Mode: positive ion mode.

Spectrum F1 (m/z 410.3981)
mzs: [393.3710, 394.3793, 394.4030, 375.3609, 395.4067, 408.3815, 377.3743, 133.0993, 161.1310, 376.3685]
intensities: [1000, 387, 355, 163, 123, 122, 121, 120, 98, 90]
assignment: ["C26H49O2+ loss of NH3", null, null, "C26H47O+ loss of H2O + NH3", null, null, null, null, "C12H17+", null]
Assignment: Ion C26H52NO2+, likely [M+NH4]+ of C26H48O2; structure open. It comes off at 10.6 min.

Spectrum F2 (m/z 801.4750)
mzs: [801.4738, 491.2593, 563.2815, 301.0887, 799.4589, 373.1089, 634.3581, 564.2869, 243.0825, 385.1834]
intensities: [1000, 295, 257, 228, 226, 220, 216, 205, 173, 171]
assignment: ["C43H70NaO12+ (precursor)", "C25H40NaO8+", null, "C11H18NaO8+", null, "C14H22NaO10+", null, "C28H45NaO10+•", "C9H16NaO6+", null]
Assignment: Best ion formula, uncertain: C43H70NaO12+. A better scan would help confirm this. It comes off at 7.9 min.

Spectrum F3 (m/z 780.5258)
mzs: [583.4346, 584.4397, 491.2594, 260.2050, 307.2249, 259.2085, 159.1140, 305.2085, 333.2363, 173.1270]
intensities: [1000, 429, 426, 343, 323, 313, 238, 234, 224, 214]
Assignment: Best ion formula, uncertain: C43H74NO11+. A better scan would help confirm this. It comes off at 7.9 min.

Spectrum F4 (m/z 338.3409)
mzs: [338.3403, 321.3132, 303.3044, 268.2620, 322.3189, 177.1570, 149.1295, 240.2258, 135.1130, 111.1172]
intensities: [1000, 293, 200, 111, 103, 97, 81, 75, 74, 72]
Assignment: Probably FA 22:1 amide, C22H43NO, as [M+H]+. It comes off at 9.4 min.

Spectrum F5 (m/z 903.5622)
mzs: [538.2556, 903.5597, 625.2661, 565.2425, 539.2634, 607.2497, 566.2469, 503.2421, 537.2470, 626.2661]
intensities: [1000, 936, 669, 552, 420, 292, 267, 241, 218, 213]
assignment: [null, "C55H75N4O7+ (precursor)", "C35H37N4O7+", "C33H33N4O5+", "C32H35N4O4+", null, null, null, "C32H33N4O4+", null]
Assignment: [M+H]+ of C55H74N4O7; a weak lead is C=Cc1c(C)c2cc3nc(c4c5nc(cc6[nH]c(cc1[nH]2)c(C)c6CC)C(C)=C5C(=O)OC4(O)C(=O)OC)C(CCC(=O)OCC=C(C)CCCC(C)CCCC(C)CCCC(C)C)C3C or something close to it. A better scan would help confirm this. It comes off at 11.3 min.
Ranked candidates for C55H74N4O7 [M+H]+: C=Cc1c(C)c2cc3nc(c4c5nc(cc6[nH]c(cc1[nH]2)c(C)c6CC)C(C)=C5C(=O)OC4(O)C(=O)OC)C(CCC(=O)OCC=C(C)CCCC(C)CCCC(C)CCCC(C)C)C3C: 57%; not listed: 43%

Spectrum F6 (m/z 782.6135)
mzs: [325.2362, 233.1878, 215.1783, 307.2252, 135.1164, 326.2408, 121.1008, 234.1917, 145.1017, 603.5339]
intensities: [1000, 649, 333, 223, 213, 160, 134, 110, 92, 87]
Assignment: Fragments with one fitting formula: 135.1164 C10H15+, 121.1008 C9H13+. It comes off at 11.1 min.

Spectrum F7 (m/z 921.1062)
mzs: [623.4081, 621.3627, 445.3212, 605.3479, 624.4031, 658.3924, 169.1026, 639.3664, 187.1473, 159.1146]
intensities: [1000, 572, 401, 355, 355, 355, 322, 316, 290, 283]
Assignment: Unknown. It comes off at 7.2 min.

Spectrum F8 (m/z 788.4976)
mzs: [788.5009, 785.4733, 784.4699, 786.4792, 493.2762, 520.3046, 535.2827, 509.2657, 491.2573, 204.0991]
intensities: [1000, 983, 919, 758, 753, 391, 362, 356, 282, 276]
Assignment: No annotation. It comes off at 8.4 min.

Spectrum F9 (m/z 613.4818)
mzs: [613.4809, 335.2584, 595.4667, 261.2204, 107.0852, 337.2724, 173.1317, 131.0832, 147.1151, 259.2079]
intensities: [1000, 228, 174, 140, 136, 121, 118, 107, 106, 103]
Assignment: Best ion formula, uncertain: C39H65O5+. It comes off at 10.0 min.

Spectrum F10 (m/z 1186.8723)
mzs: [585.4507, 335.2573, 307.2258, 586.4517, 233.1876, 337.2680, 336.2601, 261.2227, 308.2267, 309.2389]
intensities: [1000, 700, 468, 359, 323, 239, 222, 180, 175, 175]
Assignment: No annotation. It comes off at 9.6 min.

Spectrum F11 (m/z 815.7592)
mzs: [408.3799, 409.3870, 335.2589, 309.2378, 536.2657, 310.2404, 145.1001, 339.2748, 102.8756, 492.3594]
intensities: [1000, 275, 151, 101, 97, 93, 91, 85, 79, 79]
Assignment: Fragments with one fitting formula: 145.1001 C11H13+. It comes off at 10.3 min.

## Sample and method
Organism: Alcyonacea (coral)
Mass spectrometer: maXis 4G
Preparation in this study: Extracts analysed on a maXis 4G Q-TOF mass spectrometer.
This injection: material: coral extract; method: maXis 4G, LC-MS/MS
Title: SIO coral
